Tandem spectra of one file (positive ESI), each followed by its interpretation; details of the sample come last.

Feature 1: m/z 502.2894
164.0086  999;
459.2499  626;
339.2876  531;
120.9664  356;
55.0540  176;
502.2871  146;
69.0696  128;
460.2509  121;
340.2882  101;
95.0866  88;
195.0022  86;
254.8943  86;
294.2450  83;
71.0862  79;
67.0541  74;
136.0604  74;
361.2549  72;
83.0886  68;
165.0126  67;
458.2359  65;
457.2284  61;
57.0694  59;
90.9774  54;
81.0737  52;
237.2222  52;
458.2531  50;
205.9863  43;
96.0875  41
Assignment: Likely formula C23H46NO7P ([M+Na]+, ion C23H46NNaO7P+). Class: Glycerophospholipids. Estimated probability 0.94. RT = 1004 s.
Annotated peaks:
- 55.0540: C4H7+
- 57.0694: C4H9+
- 67.0541: C5H7+
- 69.0696: C5H9+
- 71.0862: C5H11+
- 95.0866: C7H11+
- 136.0604: C4H10NO4+
- 164.0086: C2H8NNaO4P+
- 195.0022: C3H9NaO6P+
- 237.2222: C16H29O+
- 339.2876: C19H40NaO3+
- 459.2499: C21H41NaO7P+
- 502.2871: C23H46NNaO7P+ precursor

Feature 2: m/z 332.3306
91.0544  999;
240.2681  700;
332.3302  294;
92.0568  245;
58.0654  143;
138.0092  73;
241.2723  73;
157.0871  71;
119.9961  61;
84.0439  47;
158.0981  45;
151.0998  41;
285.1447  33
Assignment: Likely Benzyl-dimethyl-tetradecylammonium, CCCCCCCCCCCCCC[N+](C)(C)Cc1ccccc1 or a close isomer (C23H42N, [M]+). Class: Benzene and substituted derivatives. This scan alone may not settle the call. Estimated probability 0.89. RT = 1004 s.
Chance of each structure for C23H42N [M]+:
- Benzyl-dimethyl-tetradecylammonium, CCCCCCCCCCCCCC[N+](C)(C)Cc1ccccc1, p=89%
- something else, p=11%
Annotated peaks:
- 58.0654: C3H8N+
- 91.0544: C7H7+
- 240.2681: C16H34N+
- 332.3302: C23H42N+ precursor

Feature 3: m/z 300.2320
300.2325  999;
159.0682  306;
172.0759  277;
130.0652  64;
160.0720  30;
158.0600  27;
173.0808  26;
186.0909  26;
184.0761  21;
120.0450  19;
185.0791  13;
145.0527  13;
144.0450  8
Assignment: [M+H]+ of C20H29NO; a weak lead is 2-Undecyl-4(1H)-quinolinone, CCCCCCCCCCCc1cc(=O)c2ccccc2[nH]1 or something close to it. Class: Quinolines and derivatives. Estimated probability 0.58. RT = 1004 s.
Chance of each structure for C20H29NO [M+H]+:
- 2-Undecyl-4(1H)-quinolinone, CCCCCCCCCCCc1cc(=O)c2ccccc2[nH]1, p=58%
- something else, p=42%
Annotated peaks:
- 120.0450: C7H6NO+
- 130.0652: C9H8N+
- 158.0600: C10H8NO+
- 159.0682: C10H9NO+•
- 172.0759: C11H10NO+
- 186.0909: C12H12NO+
- 300.2325: C20H30NO+ precursor

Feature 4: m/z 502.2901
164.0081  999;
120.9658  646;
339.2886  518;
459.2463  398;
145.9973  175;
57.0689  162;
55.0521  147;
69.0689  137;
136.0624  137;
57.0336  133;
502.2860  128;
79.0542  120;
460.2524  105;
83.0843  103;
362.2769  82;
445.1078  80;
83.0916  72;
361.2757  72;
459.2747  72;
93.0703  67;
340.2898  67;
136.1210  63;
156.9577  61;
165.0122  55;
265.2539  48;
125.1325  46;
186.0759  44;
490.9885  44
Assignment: Likely formula C23H46NO7P ([M+Na]+, ion C23H46NNaO7P+). Class: Glycerophospholipids. This scan alone may not settle the call. Estimated probability 0.79. RT = 1004 s.
Annotated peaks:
- 57.0336: C3H5O+
- 79.0542: C6H7+
- 93.0703: C7H9+
- 125.1325: C9H17+
- 145.9973: C2H6NNaO3P+
- 164.0081: C2H8NNaO4P+
- 186.0759: C8H12NO4+
- 265.2539: C18H33O+
- 502.2860: C23H46NNaO7P+ precursor

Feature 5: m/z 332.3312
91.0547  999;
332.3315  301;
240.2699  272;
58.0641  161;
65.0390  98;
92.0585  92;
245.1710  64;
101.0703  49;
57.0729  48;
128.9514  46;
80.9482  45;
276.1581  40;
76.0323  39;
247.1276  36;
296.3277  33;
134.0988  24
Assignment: Likely Benzyl-dimethyl-tetradecylammonium, CCCCCCCCCCCCCC[N+](C)(C)Cc1ccccc1 or a close isomer (C23H42N, [M]+). Class: Benzene and substituted derivatives. This scan alone may not settle the call. Estimated probability 0.90. RT = 1004 s.
Chance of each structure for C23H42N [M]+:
- Benzyl-dimethyl-tetradecylammonium, CCCCCCCCCCCCCC[N+](C)(C)Cc1ccccc1, p=90%
- something else, p=10%
Annotated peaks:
- 65.0390: C5H5+
- 91.0547: C7H7+
- 240.2699: C16H34N+
- 332.3315: C23H42N+ precursor

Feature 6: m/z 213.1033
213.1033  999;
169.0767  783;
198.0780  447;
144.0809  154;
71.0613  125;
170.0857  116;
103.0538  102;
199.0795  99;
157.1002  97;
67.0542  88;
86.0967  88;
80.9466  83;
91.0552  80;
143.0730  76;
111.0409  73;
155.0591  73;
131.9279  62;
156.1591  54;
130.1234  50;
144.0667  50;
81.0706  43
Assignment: Likely formula C13H12N2O ([M+H]+, ion C13H13N2O+). This scan alone may not settle the call. Estimated probability 0.77. RT = 1005 s.
Chance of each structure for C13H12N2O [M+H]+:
- 6-Methoxyharman, COc1ccc2[nH]c3c(C)nccc3c2c1, p=35%
- Harmine, COc1ccc2c(c1)[nH]c1c(C)nccc12, p=21%
- 7-methoxy-4-methyl-9H-pyrido[3,4-b]indole, COc1ccc2c(c1)[nH]c1cncc(C)c12, p=6%
- something else, p=38%
Annotated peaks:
- 67.0542: C5H7+
- 71.0613: C3H7N2+
- 81.0706: C6H9+
- 91.0552: C7H7+
- 103.0538: C8H7+
- 144.0809: C10H10N+
- 169.0767: C11H9N2+
- 213.1033: C13H13N2O+ precursor

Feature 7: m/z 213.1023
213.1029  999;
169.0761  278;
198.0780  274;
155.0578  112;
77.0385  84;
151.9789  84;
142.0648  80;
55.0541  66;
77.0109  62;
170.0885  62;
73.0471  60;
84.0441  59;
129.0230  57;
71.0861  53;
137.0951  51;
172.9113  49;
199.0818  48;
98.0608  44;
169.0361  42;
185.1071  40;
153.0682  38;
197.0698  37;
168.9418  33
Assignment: Likely formula C13H12N2O ([M+H]+, ion C13H13N2O+). RT = 1006 s

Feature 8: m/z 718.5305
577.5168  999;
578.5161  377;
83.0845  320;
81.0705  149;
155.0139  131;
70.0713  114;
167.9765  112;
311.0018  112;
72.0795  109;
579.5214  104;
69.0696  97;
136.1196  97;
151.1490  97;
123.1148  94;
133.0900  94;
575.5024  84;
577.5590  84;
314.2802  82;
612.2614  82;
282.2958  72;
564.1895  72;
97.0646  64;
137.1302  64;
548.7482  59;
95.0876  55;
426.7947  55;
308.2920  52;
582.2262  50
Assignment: Tentative composition C39H75NO8P+. What was isolated is the M+2 isotope of that ion. RT = 1006 s

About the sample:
Organism: Pseudomonas aeruginosa
Instrument: timsTOF Pro
This injection: extract: methanol; method: reversed-phase C18 LC-MS, ESI positive, timsTOF Pro; strain: isolate F1864; medium: LB medium; material: bacterial cell pellet; time: grown to OD600 about 2
Data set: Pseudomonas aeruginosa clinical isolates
